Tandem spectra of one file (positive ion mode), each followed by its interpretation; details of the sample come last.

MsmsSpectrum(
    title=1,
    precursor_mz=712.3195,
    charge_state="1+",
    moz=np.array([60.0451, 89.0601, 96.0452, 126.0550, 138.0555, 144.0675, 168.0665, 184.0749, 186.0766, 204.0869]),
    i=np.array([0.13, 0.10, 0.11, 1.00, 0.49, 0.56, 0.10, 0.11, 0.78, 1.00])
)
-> Fragments with one fitting formula: 138.0555 C7H8NO2+, 126.0550 C6H8NO2+, 96.0452 C5H6NO+, 89.0601 C4H9O2+, 60.0451 C2H6NO+. RT 4.5 min.

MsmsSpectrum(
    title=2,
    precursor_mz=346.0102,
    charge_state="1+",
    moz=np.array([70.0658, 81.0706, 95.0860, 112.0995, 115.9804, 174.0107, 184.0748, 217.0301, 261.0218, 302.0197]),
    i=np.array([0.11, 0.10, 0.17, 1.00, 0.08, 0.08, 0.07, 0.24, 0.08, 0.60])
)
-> Likely metal adduct ion. RT 4.5 min.

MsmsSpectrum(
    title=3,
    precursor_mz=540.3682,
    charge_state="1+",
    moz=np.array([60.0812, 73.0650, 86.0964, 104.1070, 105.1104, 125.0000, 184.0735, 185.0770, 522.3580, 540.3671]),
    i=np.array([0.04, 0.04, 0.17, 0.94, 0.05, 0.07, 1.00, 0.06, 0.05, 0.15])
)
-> Likely formula C26H54NO8P ([M+H]+, ion C26H55NO8P+). Class: Glycerophospholipids. RT 4.6 min.
Peaks: 540.3671: C26H55NO8P+ precursor; 522.3580: C26H53NO7P+ (H2O lost); 184.0735: C5H15NO4P+; 125.0000: C2H6O4P+; 104.1070: C5H14NO+; 86.0964: C5H12N+; 60.0812: C3H10N+

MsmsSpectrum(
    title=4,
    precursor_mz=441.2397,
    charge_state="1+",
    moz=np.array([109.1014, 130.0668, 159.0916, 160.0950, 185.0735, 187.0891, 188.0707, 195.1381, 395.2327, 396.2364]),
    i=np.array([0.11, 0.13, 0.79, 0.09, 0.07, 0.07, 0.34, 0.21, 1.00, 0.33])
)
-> Mass differences fit CH2O2 to 395.2327. Fragments with one fitting formula: 159.0916 C10H11N2+, 109.1014 C8H13+. RT 4.6 min.

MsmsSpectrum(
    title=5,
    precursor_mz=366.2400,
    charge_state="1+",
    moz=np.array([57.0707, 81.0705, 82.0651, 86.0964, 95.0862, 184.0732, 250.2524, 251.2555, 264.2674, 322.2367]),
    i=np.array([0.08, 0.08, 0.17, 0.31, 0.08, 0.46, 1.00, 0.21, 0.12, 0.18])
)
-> Likely formula C17H36NO5P ([M+H]+, ion C17H37NO5P+). RT 4.6 min.

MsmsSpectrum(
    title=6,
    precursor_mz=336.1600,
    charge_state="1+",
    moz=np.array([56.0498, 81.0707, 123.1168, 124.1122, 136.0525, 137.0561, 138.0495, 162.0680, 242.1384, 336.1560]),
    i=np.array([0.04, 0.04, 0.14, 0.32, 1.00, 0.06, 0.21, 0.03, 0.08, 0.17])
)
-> Fragments with one fitting formula: 124.1122 C8H14N+, 123.1168 C9H15+. RT 4.6 min.

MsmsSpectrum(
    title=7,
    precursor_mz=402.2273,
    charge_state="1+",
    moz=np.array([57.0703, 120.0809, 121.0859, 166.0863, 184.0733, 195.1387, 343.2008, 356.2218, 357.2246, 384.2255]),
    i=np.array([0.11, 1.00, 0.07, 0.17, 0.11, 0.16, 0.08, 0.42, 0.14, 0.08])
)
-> Likely formula C23H31NO5 ([M+H]+, ion C23H32NO5+). Class: Carboxylic acids and derivatives. RT 4.6 min.
Peaks: 356.2218: C22H30NO3+ (CH2O2 lost); 195.1387: C12H19O2+; 184.0733: C9H12O4+•; 166.0863: C9H12NO2+; 120.0809: C8H10N+; 57.0703: C4H9+

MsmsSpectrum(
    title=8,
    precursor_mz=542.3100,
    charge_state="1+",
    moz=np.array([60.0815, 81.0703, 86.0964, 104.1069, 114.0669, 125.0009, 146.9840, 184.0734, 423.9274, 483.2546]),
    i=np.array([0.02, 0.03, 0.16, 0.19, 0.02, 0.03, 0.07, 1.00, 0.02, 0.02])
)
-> Ion formula probably C24H49NO10P+. This scan alone may not settle the call. RT 4.6 min.
Peaks: 184.0734: C5H15NO4P+; 146.9840: C4H4O4P+; 104.1069: C5H14NO+; 86.0964: C5H12N+

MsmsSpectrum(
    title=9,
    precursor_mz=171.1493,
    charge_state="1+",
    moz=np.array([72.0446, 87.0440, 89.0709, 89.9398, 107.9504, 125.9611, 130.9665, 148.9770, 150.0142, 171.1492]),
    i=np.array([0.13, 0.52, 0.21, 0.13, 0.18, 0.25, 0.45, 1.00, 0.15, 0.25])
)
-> Ion formula probably C9H19N2O+. Much of the strong signal is not assigned to this ion. RT 4.6 min.

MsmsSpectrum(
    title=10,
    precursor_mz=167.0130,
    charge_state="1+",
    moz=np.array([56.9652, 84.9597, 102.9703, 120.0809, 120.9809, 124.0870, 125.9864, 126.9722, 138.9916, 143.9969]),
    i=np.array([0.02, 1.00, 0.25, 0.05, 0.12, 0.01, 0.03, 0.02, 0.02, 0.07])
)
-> Likely inorganic or metal-containing ion. RT 4.6 min.

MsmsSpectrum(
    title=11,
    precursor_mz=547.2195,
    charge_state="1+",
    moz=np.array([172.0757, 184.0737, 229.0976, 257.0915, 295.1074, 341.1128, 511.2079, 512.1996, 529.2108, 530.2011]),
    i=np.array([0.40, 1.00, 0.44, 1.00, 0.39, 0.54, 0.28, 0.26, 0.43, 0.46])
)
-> Mass differences fit H2O to 529.2108. RT 4.7 min.

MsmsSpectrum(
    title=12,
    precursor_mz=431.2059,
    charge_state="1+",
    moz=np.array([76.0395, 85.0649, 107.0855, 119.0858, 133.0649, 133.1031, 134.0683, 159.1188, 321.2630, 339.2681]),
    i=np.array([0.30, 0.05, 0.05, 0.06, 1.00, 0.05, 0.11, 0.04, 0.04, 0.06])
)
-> Ion formula C24H31O7+; adduct and structure open. This scan alone may not settle the call. RT 4.7 min.
Peaks: 133.0649: C9H9O+; 119.0858: C9H11+; 107.0855: C8H11+; 85.0649: C5H9O+

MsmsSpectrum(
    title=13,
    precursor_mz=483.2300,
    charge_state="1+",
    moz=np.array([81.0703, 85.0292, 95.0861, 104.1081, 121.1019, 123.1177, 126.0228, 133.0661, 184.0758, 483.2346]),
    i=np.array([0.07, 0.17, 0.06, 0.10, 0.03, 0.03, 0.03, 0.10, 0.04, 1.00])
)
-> Fragments with one fitting formula: 123.1177 C9H15+, 121.1019 C9H13+, 95.0861 C7H11+, 85.0292 C4H5O2+, 81.0703 C6H9+. RT 4.7 min.

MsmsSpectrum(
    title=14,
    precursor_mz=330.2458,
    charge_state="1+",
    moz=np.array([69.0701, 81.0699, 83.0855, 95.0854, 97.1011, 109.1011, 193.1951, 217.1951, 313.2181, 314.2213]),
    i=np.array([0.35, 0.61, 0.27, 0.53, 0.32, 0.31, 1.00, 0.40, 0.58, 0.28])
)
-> Ranked ion formulas (unconfirmed): C18H36NO2S+, score 0.42. Mass differences fit NH3 to 313.2181. Fragments with one fitting formula: 109.1011 C8H13+, 97.1011 C7H13+, 95.0854 C7H11+, 83.0855 C6H11+, 81.0699 C6H9+, 69.0701 C5H9+. RT 4.7 min.

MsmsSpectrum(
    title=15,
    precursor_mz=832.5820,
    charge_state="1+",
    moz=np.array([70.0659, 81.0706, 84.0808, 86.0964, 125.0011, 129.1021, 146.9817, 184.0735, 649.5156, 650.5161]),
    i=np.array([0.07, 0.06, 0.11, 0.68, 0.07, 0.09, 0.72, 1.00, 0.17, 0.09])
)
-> Ion formula probably C46H84NNaO8P+. Class: Glycerophospholipids. RT 4.7 min.
Peaks: 146.9817: C2H5NaO4P+; 86.0964: C5H12N+; 84.0808: C5H10N+; 81.0706: C6H9+; 70.0659: C4H8N+

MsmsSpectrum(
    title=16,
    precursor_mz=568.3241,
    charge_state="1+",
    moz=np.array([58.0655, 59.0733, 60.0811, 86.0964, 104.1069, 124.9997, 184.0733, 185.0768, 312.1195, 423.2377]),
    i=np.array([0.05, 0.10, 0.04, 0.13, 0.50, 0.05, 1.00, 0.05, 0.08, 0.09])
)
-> A weak lead: PC 18:1;O2, C26H50NO10P, [M+H]+. RT 4.8 min.
Peaks: 423.2377: C23H35O7+; 312.1195: C11H23NO7P+; 184.0733: C5H15NO4P+; 124.9997: C2H6O4P+; 104.1069: C5H14NO+; 86.0964: C5H12N+; 58.0655: C3H8N+

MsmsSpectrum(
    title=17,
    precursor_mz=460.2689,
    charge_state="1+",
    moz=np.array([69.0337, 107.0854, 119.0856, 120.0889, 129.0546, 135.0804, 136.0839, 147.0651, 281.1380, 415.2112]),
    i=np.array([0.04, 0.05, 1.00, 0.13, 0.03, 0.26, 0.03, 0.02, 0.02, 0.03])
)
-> Likely formula C26H34O6 ([M+NH4]+, ion C26H38NO6+). This scan alone may not settle the call. RT 4.8 min.
Peaks: 135.0804: C9H11O+; 119.0856: C9H11+; 107.0854: C8H11+

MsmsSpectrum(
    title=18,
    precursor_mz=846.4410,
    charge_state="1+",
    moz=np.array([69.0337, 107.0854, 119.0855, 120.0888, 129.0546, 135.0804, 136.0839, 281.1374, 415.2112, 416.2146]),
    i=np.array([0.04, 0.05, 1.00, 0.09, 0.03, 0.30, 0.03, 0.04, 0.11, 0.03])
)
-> Ion formula probably C48H64NO12+. Another ion of the same compound would help confirm this. RT 4.8 min.
Peaks: 415.2112: C24H31O6+; 281.1374: C15H21O5+; 135.0804: C9H11O+; 119.0855: C9H11+; 107.0854: C8H11+

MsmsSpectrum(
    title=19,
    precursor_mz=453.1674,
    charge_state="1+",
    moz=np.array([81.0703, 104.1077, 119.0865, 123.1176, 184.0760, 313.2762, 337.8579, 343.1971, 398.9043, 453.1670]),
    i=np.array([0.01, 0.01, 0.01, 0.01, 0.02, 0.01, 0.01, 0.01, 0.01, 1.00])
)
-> Fragments with one fitting formula: 123.1176 C9H15+, 104.1077 C5H14NO+, 81.0703 C6H9+. RT 4.8 min.

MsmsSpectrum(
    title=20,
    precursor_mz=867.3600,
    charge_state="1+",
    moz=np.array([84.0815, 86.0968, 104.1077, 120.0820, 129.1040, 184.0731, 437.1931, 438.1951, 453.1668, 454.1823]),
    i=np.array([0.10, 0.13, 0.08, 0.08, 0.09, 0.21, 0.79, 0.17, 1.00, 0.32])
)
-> Fragments with one fitting formula: 104.1077 C5H14NO+, 86.0968 C5H12N+, 84.0815 C5H10N+. RT 4.8 min.

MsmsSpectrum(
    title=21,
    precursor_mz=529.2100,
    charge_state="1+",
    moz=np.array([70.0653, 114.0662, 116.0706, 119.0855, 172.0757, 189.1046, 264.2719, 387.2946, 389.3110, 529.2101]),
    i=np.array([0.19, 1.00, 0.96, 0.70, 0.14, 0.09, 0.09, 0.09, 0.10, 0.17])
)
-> Fragments with one fitting formula: 119.0855 C9H11+, 116.0706 C5H10NO2+, 70.0653 C4H8N+. RT 4.8 min.

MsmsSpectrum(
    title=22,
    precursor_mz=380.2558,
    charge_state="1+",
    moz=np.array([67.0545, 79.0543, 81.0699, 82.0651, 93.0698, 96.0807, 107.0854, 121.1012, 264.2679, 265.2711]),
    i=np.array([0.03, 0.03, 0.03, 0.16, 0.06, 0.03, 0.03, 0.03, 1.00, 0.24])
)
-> Likely the lipid SPBP 18:1;O2 (C18H38NO5P, [M+H]+). RT 4.8 min.

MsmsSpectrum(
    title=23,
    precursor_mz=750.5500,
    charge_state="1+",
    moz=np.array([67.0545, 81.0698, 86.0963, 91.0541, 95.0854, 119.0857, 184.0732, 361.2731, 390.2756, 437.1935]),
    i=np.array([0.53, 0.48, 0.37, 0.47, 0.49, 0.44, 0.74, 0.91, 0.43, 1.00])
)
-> Fragments with one fitting formula: 119.0857 C9H11+, 95.0854 C7H11+, 91.0541 C7H7+, 86.0963 C5H12N+, 81.0698 C6H9+, 67.0545 C5H7+. RT 4.8 min.

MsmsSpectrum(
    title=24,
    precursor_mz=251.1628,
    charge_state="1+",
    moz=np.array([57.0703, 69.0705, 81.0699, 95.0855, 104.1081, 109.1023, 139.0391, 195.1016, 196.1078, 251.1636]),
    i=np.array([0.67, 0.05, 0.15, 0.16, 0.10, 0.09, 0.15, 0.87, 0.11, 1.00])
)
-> [M+H]+ of C15H22O3; best candidate, uncertain: 3,5-Di-Tert-Butyl-4-Hydroxybenzoic Acid, CC(C)(C)c1cc(C(=O)O)cc(C(C)(C)C)c1O. Class: Benzene and substituted derivatives. RT 4.8 min.
Chance of each structure for C15H22O3 [M+H]+: 3,5-Di-Tert-Butyl-4-Hydroxybenzoic Acid, CC(C)(C)c1cc(C(=O)O)cc(C(C)(C)C)c1O 0.67; other 0.33
Peaks: 251.1636: C15H23O3+ precursor; 195.1016: C11H15O3+ (C4H8 lost); 139.0391: C7H7O3+; 95.0855: C7H11+; 81.0699: C6H9+; 69.0705: C5H9+; 57.0703: C4H9+

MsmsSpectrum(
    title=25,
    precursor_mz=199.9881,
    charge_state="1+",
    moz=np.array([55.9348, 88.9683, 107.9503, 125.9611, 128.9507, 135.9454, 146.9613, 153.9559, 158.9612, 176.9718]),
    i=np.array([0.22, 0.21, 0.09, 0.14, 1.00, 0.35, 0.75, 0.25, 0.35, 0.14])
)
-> Likely inorganic or metal-containing ion. RT 4.9 min.

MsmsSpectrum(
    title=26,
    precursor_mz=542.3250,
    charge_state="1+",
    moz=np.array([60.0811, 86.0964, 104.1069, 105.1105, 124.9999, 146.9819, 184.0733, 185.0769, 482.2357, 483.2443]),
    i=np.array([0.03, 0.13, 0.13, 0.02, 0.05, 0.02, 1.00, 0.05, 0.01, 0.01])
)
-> Likely the lipid LPC 20:5 (C28H48NO7P, [M+H]+). RT 4.9 min.
Peaks: 184.0733: C5H15NO4P+; 124.9999: C2H6O4P+; 104.1069: C5H14NO+; 86.0964: C5H12N+

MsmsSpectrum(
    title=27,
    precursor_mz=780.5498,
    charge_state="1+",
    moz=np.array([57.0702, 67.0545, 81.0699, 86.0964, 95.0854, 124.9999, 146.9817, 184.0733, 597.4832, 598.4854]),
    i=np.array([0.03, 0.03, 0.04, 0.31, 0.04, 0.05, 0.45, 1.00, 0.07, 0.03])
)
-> A weak lead: PC 36:5, C44H78NO8P, [M+H]+. RT 4.9 min.
Peaks: 597.4832: C32H70O7P+; 184.0733: C5H15NO4P+; 124.9999: C2H6O4P+; 95.0854: C7H11+; 86.0964: C5H12N+; 81.0699: C6H9+

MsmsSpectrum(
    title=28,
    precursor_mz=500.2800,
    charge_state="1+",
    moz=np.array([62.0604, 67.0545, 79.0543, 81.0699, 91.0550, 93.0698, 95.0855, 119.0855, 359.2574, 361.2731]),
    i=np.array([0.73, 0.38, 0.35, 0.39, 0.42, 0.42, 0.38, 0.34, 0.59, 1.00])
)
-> Ion formula probably C25H43NO7P+. RT 4.9 min.
Peaks: 361.2731: C23H37O3+; 359.2574: C23H35O3+; 119.0855: C9H11+; 95.0855: C7H11+; 93.0698: C7H9+; 91.0550: C7H7+; 81.0699: C6H9+; 79.0543: C6H7+; 67.0545: C5H7+; 62.0604: C2H8NO+

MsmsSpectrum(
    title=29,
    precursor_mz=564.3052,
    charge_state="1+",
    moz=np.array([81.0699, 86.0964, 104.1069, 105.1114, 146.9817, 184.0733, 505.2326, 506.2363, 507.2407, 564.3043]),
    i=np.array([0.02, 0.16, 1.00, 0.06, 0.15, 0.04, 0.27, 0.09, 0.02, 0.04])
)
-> A weak lead: LPC 20:5, C28H48NO7P, [M+Na]+. RT 4.9 min.
Peaks: 564.3043: C28H48NNaO7P+ precursor; 505.2326: C25H39NaO7P+ (C3H9N lost); 146.9817: C2H5NaO4P+; 104.1069: C5H14NO+; 86.0964: C5H12N+

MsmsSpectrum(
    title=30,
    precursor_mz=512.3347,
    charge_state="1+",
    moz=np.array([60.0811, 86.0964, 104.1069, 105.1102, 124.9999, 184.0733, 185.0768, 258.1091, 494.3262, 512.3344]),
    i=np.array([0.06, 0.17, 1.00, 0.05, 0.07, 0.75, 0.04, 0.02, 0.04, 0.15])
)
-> A weak lead: LPC 16:0;O, C24H50NO8P, [M+H]+. RT 4.9 min.
Peaks: 512.3344: C24H51NO8P+ precursor; 494.3262: C24H49NO7P+ (H2O lost); 184.0733: C5H15NO4P+; 124.9999: C2H6O4P+; 104.1069: C5H14NO+; 86.0964: C5H12N+; 60.0811: C3H10N+

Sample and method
Organism: Homo sapiens
MS platform: Q Exactive
Preparation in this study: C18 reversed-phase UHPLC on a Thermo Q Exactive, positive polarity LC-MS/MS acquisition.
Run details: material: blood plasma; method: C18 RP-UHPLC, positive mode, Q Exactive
Dataset: ONR HumanStudy
Keywords: Sleep
Accession: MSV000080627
